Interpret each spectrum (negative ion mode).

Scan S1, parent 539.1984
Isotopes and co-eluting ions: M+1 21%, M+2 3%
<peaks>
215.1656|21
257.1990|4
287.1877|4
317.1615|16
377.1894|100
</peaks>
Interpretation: Tentative formulas, best first: C23H31N4O11- 0.10. Elutes at 2169 s. Collision energy 35.

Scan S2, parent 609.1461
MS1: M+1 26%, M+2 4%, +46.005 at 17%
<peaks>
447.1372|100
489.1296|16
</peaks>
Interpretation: Tentative composition C27H29O16-. This scan alone may not settle the call. Elutes at 2167 s. Collision energy 35.

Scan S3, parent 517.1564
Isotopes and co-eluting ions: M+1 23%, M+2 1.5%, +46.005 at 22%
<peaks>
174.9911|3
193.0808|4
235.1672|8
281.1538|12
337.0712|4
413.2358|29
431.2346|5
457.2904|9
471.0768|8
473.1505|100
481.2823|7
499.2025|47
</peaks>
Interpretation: Tentative composition C22H29O14-. Another ion of the same compound would help confirm this. Some main peaks are unassigned, so the spectrum may be mixed. Elutes at 2176 s. Collision energy 35.

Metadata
Listed for the study as a whole: Petroselinum crispum, blank sample
Mass spectrometer: LTQ-FT (Thermo Fisher Scientific)
Sample metadata: treatment: greenhouse grown, 34S labeled; organism: Petroselinum crispum; cultivar: Paramount; tissue: shoot
Project: LC-MS analysis of parsley
